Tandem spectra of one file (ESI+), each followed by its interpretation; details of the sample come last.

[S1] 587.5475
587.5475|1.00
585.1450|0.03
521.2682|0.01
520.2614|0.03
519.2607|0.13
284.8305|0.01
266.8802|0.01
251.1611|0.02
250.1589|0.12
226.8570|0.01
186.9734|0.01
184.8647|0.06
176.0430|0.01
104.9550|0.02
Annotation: Likely inorganic or metal-containing ion. This scan alone may not settle the call. Retention 7.0 min.

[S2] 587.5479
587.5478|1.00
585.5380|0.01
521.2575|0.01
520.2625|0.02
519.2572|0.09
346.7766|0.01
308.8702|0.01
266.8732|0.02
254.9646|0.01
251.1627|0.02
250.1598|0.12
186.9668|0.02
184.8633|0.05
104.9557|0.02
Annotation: Likely inorganic or metal-containing ion. This scan alone may not settle the call. Retention 7.0 min.

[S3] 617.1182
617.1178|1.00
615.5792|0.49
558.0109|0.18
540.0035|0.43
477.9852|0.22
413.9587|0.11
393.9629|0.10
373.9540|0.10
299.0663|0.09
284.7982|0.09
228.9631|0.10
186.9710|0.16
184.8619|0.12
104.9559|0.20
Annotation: Likely inorganic or metal-containing ion. Retention 7.1 min.

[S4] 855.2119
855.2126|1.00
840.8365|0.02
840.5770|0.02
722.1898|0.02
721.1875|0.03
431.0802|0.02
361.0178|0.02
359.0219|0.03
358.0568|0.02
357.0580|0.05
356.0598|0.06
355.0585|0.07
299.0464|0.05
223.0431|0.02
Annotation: Best ion formula, uncertain: C42H40NaO18+. This scan alone may not settle the call. Retention 7.5 min.
Peaks: m/z 855.2126 precursor; m/z 721.1875 C38H34NaO13+; m/z 359.0219 C11H12NaO12+; m/z 357.0580 C16H14NaO8+; m/z 223.0431 C5H12NaO8+

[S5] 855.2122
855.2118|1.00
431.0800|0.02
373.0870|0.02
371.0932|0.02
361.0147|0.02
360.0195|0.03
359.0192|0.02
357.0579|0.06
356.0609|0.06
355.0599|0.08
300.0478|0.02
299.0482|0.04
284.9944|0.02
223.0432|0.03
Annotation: Best ion formula, uncertain: C42H40NaO18+. This scan alone may not settle the call. Retention 7.5 min.
Peaks: m/z 855.2118 precursor; m/z 357.0579 C16H14NaO8+; m/z 300.0478 C12H12O9+•; m/z 284.9944 C3H9O15+; m/z 223.0432 C5H12NaO8+

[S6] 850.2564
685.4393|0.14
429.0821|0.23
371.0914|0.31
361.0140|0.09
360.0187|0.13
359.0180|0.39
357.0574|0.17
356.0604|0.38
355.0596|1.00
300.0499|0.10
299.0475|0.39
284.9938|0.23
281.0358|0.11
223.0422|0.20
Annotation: Best ion formula, uncertain: C42H44NO18+. This ion alone may not settle the call. Retention 7.5 min.
Peaks: m/z 429.0821 C21H17O10+; m/z 371.0914 C23H15O5+; m/z 284.9938 C3H9O15+; m/z 281.0358 C5H13O13+

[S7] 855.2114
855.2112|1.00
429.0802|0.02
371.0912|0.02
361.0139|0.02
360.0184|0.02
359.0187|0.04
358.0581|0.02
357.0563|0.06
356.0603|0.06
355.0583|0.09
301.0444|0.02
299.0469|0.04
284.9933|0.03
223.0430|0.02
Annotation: Best ion formula, uncertain: C42H40NaO18+. This scan alone may not settle the call. Retention 7.5 min.
Peaks: m/z 855.2112 precursor; m/z 371.0912 C23H15O5+; m/z 355.0583 C20H12NaO5+; m/z 284.9933 C3H9O15+; m/z 223.0430 C5H12NaO8+

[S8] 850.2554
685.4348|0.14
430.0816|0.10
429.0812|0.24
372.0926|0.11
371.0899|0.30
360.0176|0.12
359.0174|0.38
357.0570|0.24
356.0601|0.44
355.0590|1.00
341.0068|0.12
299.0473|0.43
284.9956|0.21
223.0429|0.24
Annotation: Best ion formula, uncertain: C42H44NO18+. This ion alone may not settle the call. Retention 7.5 min.
Peaks: m/z 429.0812 C21H17O10+; m/z 371.0899 C23H15O5+; m/z 360.0176 C9H12O15+•; m/z 284.9956 C6H7NO12+•

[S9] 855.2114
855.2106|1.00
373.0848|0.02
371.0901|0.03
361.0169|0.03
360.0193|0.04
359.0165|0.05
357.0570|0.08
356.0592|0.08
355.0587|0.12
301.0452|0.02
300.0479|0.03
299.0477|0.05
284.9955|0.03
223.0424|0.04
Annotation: Best ion formula, uncertain: C42H40NaO18+. This scan alone may not settle the call. Retention 7.6 min.
Peaks: m/z 855.2106 precursor; m/z 361.0169 C14H10NaO10+; m/z 357.0570 C16H14NaO8+; m/z 300.0479 C12H12O9+•; m/z 223.0424 C5H12NaO8+

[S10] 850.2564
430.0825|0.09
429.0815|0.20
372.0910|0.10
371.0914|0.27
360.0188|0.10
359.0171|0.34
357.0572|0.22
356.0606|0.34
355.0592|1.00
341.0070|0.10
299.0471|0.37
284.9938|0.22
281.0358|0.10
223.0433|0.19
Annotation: Best ion formula, uncertain: C42H44NO18+. This ion alone may not settle the call. Retention 7.6 min.
Peaks: m/z 429.0815 C21H17O10+; m/z 372.0910 C15H18NO10+; m/z 371.0914 C23H15O5+; m/z 284.9938 C3H9O15+; m/z 281.0358 C5H13O13+

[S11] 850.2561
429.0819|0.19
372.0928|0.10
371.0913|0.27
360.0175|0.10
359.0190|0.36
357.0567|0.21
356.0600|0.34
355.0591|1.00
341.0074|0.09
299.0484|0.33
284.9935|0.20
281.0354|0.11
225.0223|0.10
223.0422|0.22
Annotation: Best ion formula, uncertain: C42H44NO18+. This ion alone may not settle the call. Retention 7.6 min.
Peaks: m/z 429.0819 C21H17O10+; m/z 371.0913 C23H15O5+; m/z 360.0175 C9H12O15+•; m/z 284.9935 C3H9O15+; m/z 281.0354 C5H13O13+

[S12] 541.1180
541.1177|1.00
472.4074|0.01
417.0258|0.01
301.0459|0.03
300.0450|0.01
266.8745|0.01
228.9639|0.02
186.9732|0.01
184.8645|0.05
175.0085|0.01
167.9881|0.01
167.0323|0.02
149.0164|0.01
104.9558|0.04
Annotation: Likely inorganic or metal-containing ion. This scan alone may not settle the call. Retention 7.6 min.

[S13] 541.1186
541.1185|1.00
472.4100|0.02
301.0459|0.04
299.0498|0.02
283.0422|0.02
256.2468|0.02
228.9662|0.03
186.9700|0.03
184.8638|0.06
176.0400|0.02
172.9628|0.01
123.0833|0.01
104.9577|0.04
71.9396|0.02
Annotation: Likely inorganic or metal-containing ion. This scan alone may not settle the call. Retention 7.7 min.

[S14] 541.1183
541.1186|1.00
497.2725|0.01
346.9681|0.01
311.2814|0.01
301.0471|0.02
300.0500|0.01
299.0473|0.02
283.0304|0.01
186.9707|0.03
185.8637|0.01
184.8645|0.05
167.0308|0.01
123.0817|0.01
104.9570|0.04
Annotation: Likely inorganic or metal-containing ion. This scan alone may not settle the call. Retention 7.7 min.

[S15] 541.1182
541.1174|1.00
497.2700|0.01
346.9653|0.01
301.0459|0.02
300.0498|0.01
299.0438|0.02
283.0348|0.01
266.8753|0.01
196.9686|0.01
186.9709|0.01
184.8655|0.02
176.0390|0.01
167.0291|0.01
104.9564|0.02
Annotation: Likely inorganic or metal-containing ion. This scan alone may not settle the call. Retention 7.7 min.

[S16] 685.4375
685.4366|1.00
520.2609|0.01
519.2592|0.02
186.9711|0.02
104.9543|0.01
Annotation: Best ion formula, uncertain: C42H63NaO4P+. This ion alone may not settle the call. Retention 8.1 min.

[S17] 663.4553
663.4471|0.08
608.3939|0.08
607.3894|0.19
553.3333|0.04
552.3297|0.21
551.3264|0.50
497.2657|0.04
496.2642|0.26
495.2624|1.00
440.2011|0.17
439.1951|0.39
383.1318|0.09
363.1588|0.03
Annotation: Best ion formula, uncertain: C42H64O4P+. The call may need more than this one scan. Retention 8.4 min.

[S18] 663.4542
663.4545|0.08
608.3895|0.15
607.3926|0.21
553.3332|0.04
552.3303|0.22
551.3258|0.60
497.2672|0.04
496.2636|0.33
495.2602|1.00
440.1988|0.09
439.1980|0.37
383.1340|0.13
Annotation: Best ion formula, uncertain: C42H64O4P+. The call may need more than this one scan. Some main peaks are unassigned, so the spectrum may be mixed. Retention 8.4 min.

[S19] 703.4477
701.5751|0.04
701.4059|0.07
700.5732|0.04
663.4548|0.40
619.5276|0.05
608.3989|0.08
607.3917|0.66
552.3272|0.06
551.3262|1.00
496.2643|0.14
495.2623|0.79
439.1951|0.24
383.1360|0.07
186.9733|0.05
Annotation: Best ion formula, uncertain: C42H65NaO5P+. Retention 8.4 min.
Peaks: m/z 663.4548 C42H64O4P+; m/z 495.2623 C28H41NaO4P+

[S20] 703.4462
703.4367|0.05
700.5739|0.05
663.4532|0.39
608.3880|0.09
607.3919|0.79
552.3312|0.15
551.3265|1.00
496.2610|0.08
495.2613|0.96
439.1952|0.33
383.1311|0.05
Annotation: Best ion formula, uncertain: C42H65NaO5P+. Retention 8.4 min.
Peaks: m/z 607.3919 C38H56O4P+; m/z 495.2613 C28H41NaO4P+

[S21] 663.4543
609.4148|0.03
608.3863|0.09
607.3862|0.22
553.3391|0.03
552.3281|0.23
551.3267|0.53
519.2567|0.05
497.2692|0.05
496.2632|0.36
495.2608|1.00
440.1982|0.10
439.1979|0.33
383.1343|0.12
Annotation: Best ion formula, uncertain: C42H64O4P+. The call may need more than this one scan. Some main peaks are unassigned, so the spectrum may be mixed. Retention 8.4 min.

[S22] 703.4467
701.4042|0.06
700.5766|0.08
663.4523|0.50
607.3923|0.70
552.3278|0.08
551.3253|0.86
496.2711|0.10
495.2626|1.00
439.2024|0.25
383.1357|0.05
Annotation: Best ion formula, uncertain: C42H65NaO5P+. Retention 8.4 min.
Peaks: m/z 607.3923 C38H56O4P+; m/z 551.3253 C32H49NaO4P+; m/z 496.2711 C28H42NaO4P+•; m/z 495.2626 C28H41NaO4P+

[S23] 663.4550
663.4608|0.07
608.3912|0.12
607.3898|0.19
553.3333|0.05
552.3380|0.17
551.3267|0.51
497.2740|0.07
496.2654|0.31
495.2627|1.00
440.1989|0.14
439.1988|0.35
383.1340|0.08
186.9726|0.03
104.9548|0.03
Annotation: Best ion formula, uncertain: C42H64O4P+. The call may need more than this one scan. Retention 8.5 min.

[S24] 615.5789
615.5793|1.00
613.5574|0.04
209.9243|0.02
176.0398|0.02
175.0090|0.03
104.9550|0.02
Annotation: Likely inorganic or metal-containing ion. This scan alone may not settle the call. Retention 8.8 min.

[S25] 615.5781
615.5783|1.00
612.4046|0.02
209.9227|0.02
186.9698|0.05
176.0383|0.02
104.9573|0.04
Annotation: Likely inorganic or metal-containing ion. Retention 8.8 min.

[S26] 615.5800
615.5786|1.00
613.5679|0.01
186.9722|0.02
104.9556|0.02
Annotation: Likely inorganic or metal-containing ion. This scan alone may not settle the call. Retention 8.9 min.

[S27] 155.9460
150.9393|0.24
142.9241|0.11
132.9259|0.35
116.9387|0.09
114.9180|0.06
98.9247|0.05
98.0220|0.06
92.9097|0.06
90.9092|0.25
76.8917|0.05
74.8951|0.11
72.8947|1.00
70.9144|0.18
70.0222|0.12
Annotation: Likely inorganic or metal-containing ion. Retention 9.5 min.

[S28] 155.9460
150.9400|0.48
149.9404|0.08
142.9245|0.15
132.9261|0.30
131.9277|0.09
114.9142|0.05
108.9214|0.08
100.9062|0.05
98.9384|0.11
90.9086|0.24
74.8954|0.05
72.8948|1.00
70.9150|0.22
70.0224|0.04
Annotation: Likely inorganic or metal-containing ion. Retention 9.5 min.

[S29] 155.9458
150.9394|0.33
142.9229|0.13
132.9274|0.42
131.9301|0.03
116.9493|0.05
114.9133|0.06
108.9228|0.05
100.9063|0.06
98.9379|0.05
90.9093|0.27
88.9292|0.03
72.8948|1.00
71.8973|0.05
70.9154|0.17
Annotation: Likely inorganic or metal-containing ion. Retention 9.5 min.

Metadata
Mass spectrometer: impact HD
Run type: blank
Dataset: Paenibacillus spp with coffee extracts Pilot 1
